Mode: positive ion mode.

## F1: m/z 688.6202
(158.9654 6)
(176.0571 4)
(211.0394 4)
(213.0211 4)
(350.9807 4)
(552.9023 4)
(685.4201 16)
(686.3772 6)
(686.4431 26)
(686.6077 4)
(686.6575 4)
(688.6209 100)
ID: Ion formula probably C42H83NNaO4+. This ion alone may not settle the call. Elutes at 11.9 min.

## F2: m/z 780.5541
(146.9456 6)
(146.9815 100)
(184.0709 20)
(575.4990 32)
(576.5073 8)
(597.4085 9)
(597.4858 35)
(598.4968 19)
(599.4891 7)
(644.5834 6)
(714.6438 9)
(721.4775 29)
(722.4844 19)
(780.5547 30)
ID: Ion formula probably C44H79NO8P+. Elutes at 11.9 min.
Peak assignments: 780.5547 precursor; 721.4775 C41H70O8P+; 575.4990 C37H67O4+

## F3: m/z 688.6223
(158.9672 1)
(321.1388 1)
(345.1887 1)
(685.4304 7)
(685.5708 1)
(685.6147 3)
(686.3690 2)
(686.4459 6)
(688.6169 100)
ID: Ion formula probably C42H83NNaO4+. This ion alone may not settle the call. Elutes at 12.0 min.

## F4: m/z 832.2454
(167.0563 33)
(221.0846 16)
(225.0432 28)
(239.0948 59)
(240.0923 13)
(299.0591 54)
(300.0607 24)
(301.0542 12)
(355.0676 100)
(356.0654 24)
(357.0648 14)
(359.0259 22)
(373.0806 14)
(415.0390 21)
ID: Likely siloxane background ion. Elutes at 12.0 min.

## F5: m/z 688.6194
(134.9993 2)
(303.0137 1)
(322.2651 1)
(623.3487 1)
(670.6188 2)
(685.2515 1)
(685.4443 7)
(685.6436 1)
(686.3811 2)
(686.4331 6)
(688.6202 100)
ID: Ion formula probably C42H83NNaO4+. This ion alone may not settle the call. Elutes at 12.0 min.

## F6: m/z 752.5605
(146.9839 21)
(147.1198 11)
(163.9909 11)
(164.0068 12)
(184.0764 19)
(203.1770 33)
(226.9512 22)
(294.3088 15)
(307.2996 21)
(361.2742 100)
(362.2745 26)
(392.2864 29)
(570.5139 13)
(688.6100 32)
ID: Ion formula probably C43H79NO7P+. Elutes at 12.1 min.
Peak assignments: 361.2742 C23H37O3+; 307.2996 C21H39O+; 203.1770 C15H23+; 184.0764 C12H10NO+; 146.9839 C4H4O4P+

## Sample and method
Source given for the study: animalia
MS platform: maXis
Preparation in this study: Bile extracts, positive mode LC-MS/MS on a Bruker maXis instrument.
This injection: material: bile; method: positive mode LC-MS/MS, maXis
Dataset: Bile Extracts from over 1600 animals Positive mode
Keywords: Bile Acids, Animals, Bile Salts
